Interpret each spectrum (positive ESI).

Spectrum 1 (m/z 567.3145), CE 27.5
55.0550:4[C4H7+] 67.0550:12[C5H7+] 69.0342:3[C4H5O+] 69.0706:2[C5H9+] 71.0498:2[C4H7O+] 79.0549:5[C6H7+] 81.0342:8[C5H5O+] 81.0704:8[C6H9+] 83.0499:3[C5H7O+] 83.0863:3[C6H11+] 85.0290:2[C4H5O2+] 91.0548:4[C7H7+] 93.0703:7[C7H9+] 95.0496:2[C6H7O+] 95.0861:3[C7H11+] 97.0655:2[C6H9O+] 105.0705:3[C8H9+] 107.0860:3[C8H11+] 109.1015:8[C8H13+] 119.0861:3[C9H11+] 121.1015:2[C9H13+] 131.0859:2[C10H11+] 133.1014:2[C10H13+] 173.1180:2[C9H17O3+] 283.1515:9 339.1782:6 423.2744:2[C24H39O6+] 567.3148:100[C30H47O10+ precursor]
Annotation?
Best ion formula, uncertain: C30H47O10+.

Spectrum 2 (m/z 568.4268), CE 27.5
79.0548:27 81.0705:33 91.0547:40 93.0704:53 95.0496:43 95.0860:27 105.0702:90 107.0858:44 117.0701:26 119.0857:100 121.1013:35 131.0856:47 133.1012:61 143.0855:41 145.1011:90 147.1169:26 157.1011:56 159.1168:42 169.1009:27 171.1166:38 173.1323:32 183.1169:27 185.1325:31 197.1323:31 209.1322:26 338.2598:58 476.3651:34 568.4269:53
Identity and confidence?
Low-mass fragments fit 173.1323 C13H17+, 171.1166 C13H15+, 169.1009 C13H13+, 159.1168 C12H15+, 157.1011 C12H13+, 147.1169 C11H15+, 145.1011 C11H13+, 143.0855 C11H11+, 133.1012 C10H13+, 131.0856 C10H11+, 121.1013 C9H13+, 119.0857 C9H11+, 117.0701 C9H9+, 107.0858 C8H11+, 105.0702 C8H9+, 95.0860 C7H11+, 95.0496 C6H7O+, 93.0704 C7H9+, 91.0547 C7H7+, 81.0705 C6H9+, 79.0548 C6H7+. Commonly read as 91.0547 (benzyl or tropylium), though other structures fit.

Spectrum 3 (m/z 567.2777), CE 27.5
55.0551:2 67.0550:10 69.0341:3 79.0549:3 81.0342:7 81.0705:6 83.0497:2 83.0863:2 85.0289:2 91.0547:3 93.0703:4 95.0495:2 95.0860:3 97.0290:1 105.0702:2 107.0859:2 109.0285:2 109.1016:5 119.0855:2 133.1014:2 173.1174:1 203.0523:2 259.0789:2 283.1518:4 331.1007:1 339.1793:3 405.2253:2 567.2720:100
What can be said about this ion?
Precursor loses C6H10O5 to 405.2253. Low-mass fragments fit 173.1174 C9H17O3+, 133.1014 C10H13+, 119.0855 C9H11+, 109.1016 C8H13+, 109.0285 C6H5O2+, 107.0859 C8H11+, 105.0702 C8H9+, 97.0290 C5H5O2+, 95.0860 C7H11+, 95.0495 C6H7O+, 93.0703 C7H9+, 91.0547 C7H7+, 85.0289 C4H5O2+, 83.0497 C5H7O+, 81.0705 C6H9+, 81.0342 C5H5O+, 79.0549 C6H7+, 69.0341 C4H5O+. Commonly read as 91.0547 (benzyl or tropylium), though other structures fit.

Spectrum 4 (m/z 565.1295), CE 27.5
69.0343:13[C4H5O+] 81.0342:6[C5H5O+] 85.0290:8[C4H5O2+] 99.0445:4[C5H7O2+] 127.0390:5[C6H7O3+] 231.0288:13[C12H7O5+] 259.0238:26[C13H7O6+] 277.0342:100[C13H9O7+] 303.0133:64 321.0240:5[C14H9O9+] 465.0664:27[C20H17O13+]
What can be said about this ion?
Best ion formula, uncertain: C24H25N2O14+. Likely class: Tannins.

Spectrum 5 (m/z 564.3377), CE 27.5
55.0550:30[C4H7+] 57.0343:23[C3H5O+] 67.0550:90[C5H7+] 69.0706:46[C5H9+] 79.0549:84[C6H7+] 81.0705:92[C6H9+] 91.0547:68[C7H7+] 93.0704:100[C7H9+] 95.0496:23[C6H7O+] 95.0860:58[C7H11+] 97.0289:24[C5H5O2+] 105.0703:80[C8H9+] 107.0860:62[C8H11+] 109.1014:29[C8H13+] 117.0699:32[C9H9+] 119.0858:55[C9H11+] 121.1014:39[C9H13+] 131.0857:33[C10H11+] 133.1013:46[C10H13+] 135.1170:31[C10H15+] 145.1015:26[C11H13+] 147.1168:29[C11H15+] 149.1323:27[C11H17+] 159.1168:34[C12H15+] 161.1326:32[C12H17+] 259.2055:53[C18H27O+] 269.1745:80[C15H25O4+] 351.2528:96[C21H35O4+]
What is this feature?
C27H50NO11+; most likely C27H46O11 as [M+NH4]+. No structure assigned.

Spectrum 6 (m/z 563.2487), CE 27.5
89.0391:4[C7H5+] 107.0495:7[C7H7O+] 117.0337:15[C8H5O+] 145.0284:42[C9H5O2+] 147.0441:4[C9H7O2+] 149.0597:6[C9H9O2+] 177.0546:100[C10H9O3+] 339.1077:6[C16H19O8+]
Identity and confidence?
C29H39O11+; most likely C29H38O11 as [M+H]+. No structure assigned.

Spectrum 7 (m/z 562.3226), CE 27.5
55.0551:19[C4H7+] 67.0550:27[C5H7+] 69.0705:19[C5H9+] 79.0549:26[C6H7+] 81.0341:55[C5H5O+] 81.0706:28[C6H9+] 83.0862:18[C6H11+] 85.0289:12[C4H5O2+] 91.0546:23[C7H7+] 93.0704:17[C7H9+] 95.0497:18[C6H7O+] 95.0860:13[C7H11+] 105.0704:20[C8H9+] 107.0495:17[C7H7O+] 107.0861:11[C8H11+] 109.1013:12[C8H13+] 119.0858:19[C9H11+] 131.0859:11[C10H11+] 157.1015:11[C12H13+] 193.1223:20[C12H17O2+] 211.1326:12[C12H19O3+] 223.1321:13 267.1591:54[C15H23O4+] 285.1697:22[C15H25O5+] 291.1952:69[C18H27O3+] 365.2321:100[C21H33O5+] 459.2746:29 477.2837:22
Which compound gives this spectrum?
C27H48NO11+; most likely C27H44O11 as [M+NH4]+. No structure assigned.

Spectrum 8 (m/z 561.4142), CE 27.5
55.0551:26[C4H7+] 67.0550:95[C5H7+] 69.0707:22[C5H9+] 71.0499:40[C4H7O+] 79.0549:61[C6H7+] 81.0705:100[C6H9+] 83.0497:13[C5H7O+] 83.0861:15[C6H11+] 91.0547:58[C7H7+] 93.0704:71[C7H9+] 95.0496:14[C6H7O+] 95.0860:52[C7H11+] 105.0703:38[C8H9+] 107.0859:35[C8H11+] 109.1014:23[C8H13+] 117.0701:15[C9H9+] 119.0857:24[C9H11+] 121.1014:27[C9H13+] 123.1169:15[C9H15+] 131.0855:23[C10H11+] 133.1012:34[C10H13+] 135.1167:21[C10H15+] 145.1011:18[C11H13+] 159.1169:16[C12H15+] 517.3894:17[C32H53O5+] 529.3883:36[C33H53O5+] 543.3664:19 561.4158:68[C34H57O6+ precursor]
What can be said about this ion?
Best ion formula, uncertain: C34H57O6+.

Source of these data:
Species named by the depositors: Vernicia fordii
Acquired on: Q Exactive
Project: Reference metabolome of Vernicia fordii, several tissues, redundant spectra removed
